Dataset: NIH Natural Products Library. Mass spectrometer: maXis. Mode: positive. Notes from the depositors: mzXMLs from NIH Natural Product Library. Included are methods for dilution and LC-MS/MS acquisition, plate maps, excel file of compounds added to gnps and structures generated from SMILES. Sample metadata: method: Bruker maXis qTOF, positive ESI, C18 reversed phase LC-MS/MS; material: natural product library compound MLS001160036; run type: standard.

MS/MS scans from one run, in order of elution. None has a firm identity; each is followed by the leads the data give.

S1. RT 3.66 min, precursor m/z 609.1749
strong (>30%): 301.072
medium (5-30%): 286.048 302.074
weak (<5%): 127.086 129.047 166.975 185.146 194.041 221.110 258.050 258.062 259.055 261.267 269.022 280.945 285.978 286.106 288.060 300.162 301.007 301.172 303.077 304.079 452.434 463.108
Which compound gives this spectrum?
[M+H]+ of C28H32O15; a weak lead is Diosmin, COc1ccc(-c2cc(=O)c3c(O)cc(OC4OC(COC5OC(C)C(O)C(O)C5O)C(O)C(O)C4O)cc3o2)cc1O or something close to it. Class: Flavonoids.
Assigned peaks: 301.072 C16H13O6+
Possible structures for C28H32O15 [M+H]+ (probability): Diosmin, COc1ccc(-c2cc(=O)c3c(O)cc(OC4OC(COC5OC(C)C(O)C(O)C5O)C(O)C(O)C4O)cc3o2)cc1O 0.07; COc1ccc(-c2cc(=O)c3c(O)c(OC4OC(COC5OC(C)C(O)C(O)C5O)C(O)C(O)C4O)c(O)cc3o2)cc1 0.03; none of these 0.90

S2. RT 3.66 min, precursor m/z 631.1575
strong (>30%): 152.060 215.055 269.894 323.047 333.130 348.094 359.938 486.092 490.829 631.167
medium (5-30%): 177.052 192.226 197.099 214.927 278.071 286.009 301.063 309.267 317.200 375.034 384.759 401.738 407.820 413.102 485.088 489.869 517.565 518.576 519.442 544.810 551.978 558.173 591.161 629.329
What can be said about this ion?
[M+Na]+ of C28H32O15; a weak lead is Diosmin, COc1ccc(-c2cc(=O)c3c(O)cc(OC4OC(COC5OC(C)C(O)C(O)C5O)C(O)C(O)C4O)cc3o2)cc1O or something close to it. Class: Flavonoids. This ion alone may not settle the call.
Assigned peaks: 177.052 C8H10NaO3+; 197.099 C14H13O+; 631.167 C28H32NaO15+ (precursor)

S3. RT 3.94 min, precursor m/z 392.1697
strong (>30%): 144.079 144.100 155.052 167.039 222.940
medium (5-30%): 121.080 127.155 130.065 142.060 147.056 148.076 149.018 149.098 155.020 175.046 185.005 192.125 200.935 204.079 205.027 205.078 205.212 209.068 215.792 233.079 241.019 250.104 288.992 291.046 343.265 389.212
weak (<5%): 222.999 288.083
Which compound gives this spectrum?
[M+H]+ of C21H21N5O3; a weak lead is O=C(CNC(=O)N1CC(=O)Nc2ccccc21)NCCc1c[nH]c2ccccc12 or something close to it.
Assigned peaks: 130.065 C9H8N+; 142.060 C5H8N3O2+; 147.056 C8H7N2O+; 148.076 C9H10NO+; 149.098 C10H13O+; 155.020 C4H3N4O3+; 192.125 C9H14N5+; 205.078 C14H9N2+ (loss of C7H13N3O3); 209.068 C8H9N4O3+ (loss of C13H13N)
Possible structures for C21H21N5O3 [M+H]+ (probability): O=C(CNC(=O)N1CC(=O)Nc2ccccc21)NCCc1c[nH]c2ccccc12 0.43; O=C(CC1NC(=O)N(CCc2c[nH]c3ccccc23)C1=O)NCc1ccncc1 0.05; O=C(CC1NC(=O)N(CCc2c[nH]c3ccccc23)C1=O)NCc1cccnc1 0.03; none of these 0.49

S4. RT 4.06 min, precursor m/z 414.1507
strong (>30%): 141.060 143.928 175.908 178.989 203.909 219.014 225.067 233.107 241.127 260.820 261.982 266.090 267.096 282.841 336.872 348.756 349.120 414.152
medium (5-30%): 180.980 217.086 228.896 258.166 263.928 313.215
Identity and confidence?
Ion formula C21H21N5NaO3+; adduct and structure open. This ion alone may not settle the call. Some main peaks are unassigned, so the spectrum may be mixed.

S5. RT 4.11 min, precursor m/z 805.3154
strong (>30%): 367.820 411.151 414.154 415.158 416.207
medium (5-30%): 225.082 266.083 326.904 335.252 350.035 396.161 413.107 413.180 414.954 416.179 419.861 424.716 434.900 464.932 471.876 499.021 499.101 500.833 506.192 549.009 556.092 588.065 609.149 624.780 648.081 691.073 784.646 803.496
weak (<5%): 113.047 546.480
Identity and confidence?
[2M+Na]+ of C21H21N5O3; best candidate, uncertain: O=C(CNC(=O)N1CC(=O)Nc2ccccc21)NCCc1c[nH]c2ccccc12. Class: Carboxylic acids and derivatives. This ion alone may not settle the call.

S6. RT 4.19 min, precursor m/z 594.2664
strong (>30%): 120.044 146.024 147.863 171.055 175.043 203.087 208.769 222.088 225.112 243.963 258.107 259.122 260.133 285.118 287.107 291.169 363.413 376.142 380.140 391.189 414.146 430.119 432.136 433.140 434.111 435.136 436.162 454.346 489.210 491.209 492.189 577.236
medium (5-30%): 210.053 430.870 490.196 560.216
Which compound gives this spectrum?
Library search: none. Tentative formulas, best first: C29H44N3O6S2+, score 0.13; C28H40N3O11+, score 0.11. Precursor loses C8H13NO5 to 391.189.

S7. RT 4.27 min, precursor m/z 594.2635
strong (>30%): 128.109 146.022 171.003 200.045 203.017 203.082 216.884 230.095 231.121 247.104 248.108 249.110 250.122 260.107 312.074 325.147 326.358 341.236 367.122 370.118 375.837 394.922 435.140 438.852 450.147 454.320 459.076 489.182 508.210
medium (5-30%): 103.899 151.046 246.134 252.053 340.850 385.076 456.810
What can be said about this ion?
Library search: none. Tentative formulas, best first: C26H45NO12P+, score 0.12.

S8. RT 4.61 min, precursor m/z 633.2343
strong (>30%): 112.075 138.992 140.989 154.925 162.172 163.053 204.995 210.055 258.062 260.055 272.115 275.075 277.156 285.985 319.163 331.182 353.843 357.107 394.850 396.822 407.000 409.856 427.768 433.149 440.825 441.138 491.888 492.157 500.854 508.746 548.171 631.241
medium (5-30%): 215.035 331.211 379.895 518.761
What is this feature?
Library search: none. Formula: undetermined.

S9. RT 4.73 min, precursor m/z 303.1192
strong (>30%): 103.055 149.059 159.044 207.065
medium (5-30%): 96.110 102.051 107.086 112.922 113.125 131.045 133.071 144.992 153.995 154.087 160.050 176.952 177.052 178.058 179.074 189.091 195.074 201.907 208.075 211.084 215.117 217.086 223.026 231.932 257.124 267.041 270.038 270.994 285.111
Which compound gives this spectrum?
[M+H-H2O]+ of C17H20O6; best candidate, uncertain: mycophenolic acid, COc1c(C)c2c(c(O)c1CC=C(C)CCC(=O)O)C(=O)OC2. Some main peaks are unassigned, so the spectrum may be mixed.

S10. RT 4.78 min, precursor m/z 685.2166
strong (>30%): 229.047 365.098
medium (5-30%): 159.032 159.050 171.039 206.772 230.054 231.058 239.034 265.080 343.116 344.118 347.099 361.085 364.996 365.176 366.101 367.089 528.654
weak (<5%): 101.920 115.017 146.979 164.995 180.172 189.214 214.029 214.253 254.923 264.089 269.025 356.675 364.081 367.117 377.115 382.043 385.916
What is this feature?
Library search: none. Tentative formulas, best first: C38H34N2NaO9+, score 0.17.

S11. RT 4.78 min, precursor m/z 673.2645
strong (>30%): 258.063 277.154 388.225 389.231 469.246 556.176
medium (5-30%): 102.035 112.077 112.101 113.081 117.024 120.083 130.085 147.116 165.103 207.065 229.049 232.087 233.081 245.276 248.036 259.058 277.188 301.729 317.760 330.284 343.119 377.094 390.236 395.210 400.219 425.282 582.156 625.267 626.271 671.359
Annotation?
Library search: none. Formula: undetermined. Precursor loses CH4S to 625.267.

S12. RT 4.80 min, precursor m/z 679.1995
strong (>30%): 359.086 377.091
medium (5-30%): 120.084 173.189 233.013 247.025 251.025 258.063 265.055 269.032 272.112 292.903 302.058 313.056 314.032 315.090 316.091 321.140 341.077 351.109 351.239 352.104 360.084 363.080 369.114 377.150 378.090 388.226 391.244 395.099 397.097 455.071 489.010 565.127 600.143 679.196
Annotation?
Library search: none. Tentative formulas, best first: C28H40O17P+, score 0.13.

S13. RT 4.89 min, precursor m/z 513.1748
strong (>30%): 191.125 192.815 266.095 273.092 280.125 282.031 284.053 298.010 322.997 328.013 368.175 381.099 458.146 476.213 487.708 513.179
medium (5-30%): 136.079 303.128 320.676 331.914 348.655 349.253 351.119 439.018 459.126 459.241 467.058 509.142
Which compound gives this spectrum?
Ion formula probably C28H30KN2O5+. This ion alone may not settle the call.
Assigned peaks: 282.031 C17H9KNO+; 284.053 C15H10NO5+; 298.010 C13H9KNO5+; 303.128 C18H20KN2+; 351.119 C23H20KO+ (loss of C5H10N2O4); 513.179 C28H30KN2O5+ (precursor)

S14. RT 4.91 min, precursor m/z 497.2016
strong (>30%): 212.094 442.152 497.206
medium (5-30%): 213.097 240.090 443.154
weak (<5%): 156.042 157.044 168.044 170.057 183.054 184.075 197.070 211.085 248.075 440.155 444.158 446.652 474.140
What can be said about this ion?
Ion formula probably C28H30N2NaO5+. This ion alone may not settle the call.
Assigned peaks: 212.094 C10H14NO4+; 497.206 C28H30N2NaO5+ (precursor)

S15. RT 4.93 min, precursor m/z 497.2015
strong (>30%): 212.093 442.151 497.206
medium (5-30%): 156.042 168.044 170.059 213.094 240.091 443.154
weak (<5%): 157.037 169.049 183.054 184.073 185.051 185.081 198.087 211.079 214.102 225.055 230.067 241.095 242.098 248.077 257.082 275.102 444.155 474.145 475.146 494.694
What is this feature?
Ion formula probably C28H30N2NaO5+. This ion alone may not settle the call.
Assigned peaks: 156.042 C8H7NNaO+; 185.081 C9H13O4+; 212.093 C10H14NO4+; 497.206 C28H30N2NaO5+ (precursor)
